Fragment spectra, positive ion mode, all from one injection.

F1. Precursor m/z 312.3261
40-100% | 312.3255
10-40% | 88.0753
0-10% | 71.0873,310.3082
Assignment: C20H42NO+; most likely C20H41NO as [M+H]+. No structure assigned. Elutes at 565 s.
Chance of each structure for C20H41NO [M+H]+: 4-hexadecylmorpholine, CCCCCCCCCCCCCCCCN1CCOCC1: 0.30; Icosanamide, CCCCCCCCCCCCCCCCCCCC(N)=O: 0.04; not listed: 0.66
Assigned peaks: 312.3255 C20H42NO+ (precursor); 88.0753 C4H10NO+

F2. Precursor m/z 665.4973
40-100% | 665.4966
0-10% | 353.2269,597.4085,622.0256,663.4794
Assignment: Ion formula probably C37H70NaO8+. This scan alone may not settle the call. Elutes at 567 s.

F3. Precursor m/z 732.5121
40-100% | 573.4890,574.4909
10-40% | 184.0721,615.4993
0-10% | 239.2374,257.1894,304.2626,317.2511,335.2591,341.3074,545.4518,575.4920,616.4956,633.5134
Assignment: Ion formula probably C39H75NO9P+. Elutes at 569 s.
Assigned peaks: 616.4956 C38H66NO5+; 574.4909 C33H69NO4P+; 573.4890 C37H65O4+; 545.4518 C35H61O4+; 304.2626 C20H34NO+; 257.1894 C18H25O+; 239.2374 C16H31O+; 184.0721 C5H15NO4P+

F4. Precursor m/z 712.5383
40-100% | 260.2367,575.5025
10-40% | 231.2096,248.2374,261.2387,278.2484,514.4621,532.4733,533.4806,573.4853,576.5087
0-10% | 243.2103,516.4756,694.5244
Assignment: A weak lead: HexCer 34:3;O3, C40H73NO9, [M+H]+. Elutes at 574 s.
Assigned peaks: 694.5244 C40H72NO8+ loss of H2O; 575.5025 C37H67O4+; 573.4853 C37H65O4+; 533.4806 C34H63NO3+•; 532.4733 C34H62NO3+; 516.4756 C34H62NO2+; 514.4621 C34H60NO2+; 278.2484 C18H32NO+; 260.2367 C18H30N+; 248.2374 C17H30N+; 243.2103 C18H27+; 231.2096 C17H27+

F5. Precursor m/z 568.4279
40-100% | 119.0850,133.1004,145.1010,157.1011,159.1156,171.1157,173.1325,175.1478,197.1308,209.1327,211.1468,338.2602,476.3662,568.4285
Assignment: Low-mass fragments fit 173.1325 C13H17+, 157.1011 C12H13+, 145.1010 C11H13+, 133.1004 C10H13+, 119.0850 C9H11+. Tentative formulas, best first: C36H59NO2P+ (100% of fragment height). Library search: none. Elutes at 579 s.

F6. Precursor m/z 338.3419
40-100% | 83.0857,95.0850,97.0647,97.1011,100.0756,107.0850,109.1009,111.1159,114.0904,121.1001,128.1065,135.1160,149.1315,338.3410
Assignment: C22H44NO+; most likely C22H43NO as [M+H]+. No structure assigned. Class: Fatty Acyls. Elutes at 584 s.
Assigned peaks: 338.3410 C22H44NO+ (precursor); 149.1315 C11H17+; 135.1160 C10H15+; 128.1065 C7H14NO+; 121.1001 C9H13+; 114.0904 C6H12NO+; 111.1159 C8H15+; 109.1009 C8H13+; 107.0850 C8H11+; 100.0756 C5H10NO+; 97.1011 C7H13+; 97.0647 C6H9O+; 95.0850 C7H11+; 83.0857 C6H11+

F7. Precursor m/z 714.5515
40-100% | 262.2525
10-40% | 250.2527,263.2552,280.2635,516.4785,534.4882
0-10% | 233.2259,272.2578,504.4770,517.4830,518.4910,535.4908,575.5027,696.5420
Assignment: A weak lead: HexCer 34:2;O3, C40H75NO9, [M+H]+. Elutes at 594 s.
Assigned peaks: 696.5420 C40H74NO8+ loss of H2O; 575.5027 C37H67O4+; 534.4882 C34H64NO3+; 518.4910 C34H64NO2+; 516.4785 C34H62NO2+; 504.4770 C33H62NO2+; 280.2635 C18H34NO+; 272.2578 C16H34NO2+; 262.2525 C18H32N+; 250.2527 C17H32N+; 233.2259 C17H29+

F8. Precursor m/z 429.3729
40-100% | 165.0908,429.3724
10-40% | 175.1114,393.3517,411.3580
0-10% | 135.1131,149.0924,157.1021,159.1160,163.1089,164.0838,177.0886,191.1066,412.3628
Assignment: C29H49O2+; most likely C29H48O2 as [M+H]+. No structure assigned. Elutes at 596 s.
Chance of each structure for C29H48O2 [M+H]+: CCC(CCC(C)C1CCC2C3C(=O)C=C4CC(O)CCC4(C)C3CCC12C)C(C)C: 0.36; Cc1c(C)c2c(c(C)c1O)CCC(C)(CCCC(C)C=CCC(C)CCCC(C)C)O2: 0.15; Stigmastane-3,6-dione, CCC(CCC(C)C1CCC2C3CC(=O)C4CC(=O)CCC4(C)C3CCC12C)C(C)C: 0.11; not listed: 0.38
Assigned peaks: 429.3724 C29H49O2+ (precursor); 411.3580 C29H47O+ loss of H2O; 393.3517 C29H45+ loss of 2 H2O; 191.1066 C12H15O2+; 175.1114 C12H15O+; 165.0908 C10H13O2+; 164.0838 C10H12O2+•; 159.1160 C12H15+

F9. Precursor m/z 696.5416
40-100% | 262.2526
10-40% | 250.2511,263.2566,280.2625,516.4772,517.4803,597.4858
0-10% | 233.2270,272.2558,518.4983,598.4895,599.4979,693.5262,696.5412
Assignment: A weak lead: HexCer 34:3;O2, C40H73NO8, [M+H]+. Elutes at 596 s.
Assigned peaks: 696.5412 C40H74NO8+ (precursor); 599.4979 C39H67O4+ loss of CH7NO4; 597.4858 C39H65O4+ loss of CH9NO4; 517.4803 C31H65O5+; 516.4772 C34H62NO2+; 280.2625 C18H34NO+; 272.2558 C16H34NO2+; 262.2526 C18H32N+; 250.2511 C17H32N+; 233.2270 C17H29+

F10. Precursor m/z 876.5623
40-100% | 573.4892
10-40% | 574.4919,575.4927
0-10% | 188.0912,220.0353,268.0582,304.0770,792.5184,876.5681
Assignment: Ion formula probably C45H83NO13P+. This ion alone may not settle the call. Elutes at 613 s.
Assigned peaks: 573.4892 C37H65O4+; 304.0770 C8H19NO9P+; 220.0353 C7H11NO5P+; 188.0912 C8H14NO4+

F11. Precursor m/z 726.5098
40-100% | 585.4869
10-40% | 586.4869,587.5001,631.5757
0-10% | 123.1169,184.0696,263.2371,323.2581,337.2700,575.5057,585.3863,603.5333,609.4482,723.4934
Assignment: Composition C40H73NO8P+; not identified further. Class: Glycerophospholipids. This scan alone may not settle the call. Elutes at 620 s.
Assigned peaks: 603.5333 C39H71O4+; 587.5001 C38H67O4+; 585.4869 C38H65O4+; 585.3863 C32H58O7P+; 575.5057 C37H67O4+; 323.2581 C20H35O3+; 263.2371 C18H31O+; 123.1169 C9H15+

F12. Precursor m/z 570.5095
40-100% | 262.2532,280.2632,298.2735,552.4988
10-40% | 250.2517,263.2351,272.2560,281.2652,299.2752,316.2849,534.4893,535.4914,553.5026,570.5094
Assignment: C34H68NO5+; most likely C34H67NO5 as [M+H]+. No structure assigned. Elutes at 620 s.
Assigned peaks: 570.5094 C34H68NO5+ (precursor); 552.4988 C34H66NO4+ loss of H2O; 534.4893 C34H64NO3+ loss of 2 H2O; 316.2849 C18H38NO3+; 298.2735 C18H36NO2+; 280.2632 C18H34NO+; 272.2560 C16H34NO2+; 263.2351 C18H31O+; 262.2532 C18H32N+; 250.2517 C17H32N+

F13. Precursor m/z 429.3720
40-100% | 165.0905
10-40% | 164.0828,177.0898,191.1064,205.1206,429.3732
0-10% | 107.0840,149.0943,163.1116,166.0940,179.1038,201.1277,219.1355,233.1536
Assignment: C29H49O2+; most likely C29H48O2 as [M+H]+. No structure assigned. Class: Prenol lipids. Elutes at 630 s.
Chance of each structure for C29H48O2 [M+H]+: C=C(C)CCCC(C)CCCC(C)CCCC1(C)CCc2c(C)c(O)c(C)c(C)c2O1: 0.30; C=C(C)C(CCC(C)CCCC(C)C)CCC1(C)CCc2c(C)c(O)c(C)c(C)c2O1: 0.03; not listed: 0.67
Assigned peaks: 429.3732 C29H49O2+ (precursor); 205.1206 C13H17O2+; 191.1064 C12H15O2+; 177.0898 C11H13O2+; 165.0905 C10H13O2+; 164.0828 C10H12O2+•; 163.1116 C11H15O+

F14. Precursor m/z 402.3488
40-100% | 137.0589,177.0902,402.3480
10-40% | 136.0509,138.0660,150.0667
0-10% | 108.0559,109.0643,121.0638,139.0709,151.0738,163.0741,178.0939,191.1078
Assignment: Tentative formulas, best first: C25H44N3O+ (82% of fragment height). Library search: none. Elutes at 635 s.

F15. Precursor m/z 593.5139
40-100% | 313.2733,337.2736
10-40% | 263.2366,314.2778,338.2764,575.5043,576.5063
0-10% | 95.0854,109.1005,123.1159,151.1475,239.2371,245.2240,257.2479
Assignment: Ion formula probably C37H69O5+. Elutes at 635 s.
Assigned peaks: 575.5043 C37H67O4+ loss of H2O; 337.2736 C21H37O3+; 313.2733 C19H37O3+; 263.2366 C18H31O+; 257.2479 C16H33O2+; 245.2240 C18H29+; 239.2371 C16H31O+; 109.1005 C8H13+; 95.0854 C7H11+

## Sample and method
Source given for the study: food metagenome
Mass spectrometer: maXis
Study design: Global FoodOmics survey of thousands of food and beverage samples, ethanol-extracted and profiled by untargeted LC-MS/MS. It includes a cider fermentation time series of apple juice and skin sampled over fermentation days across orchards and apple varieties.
Run details: extract: ethanol-water; method: C18 reverse phase, positive ESI, maXis Impact HD; material: food
Project: GFOP - Food - Plate1-26;28
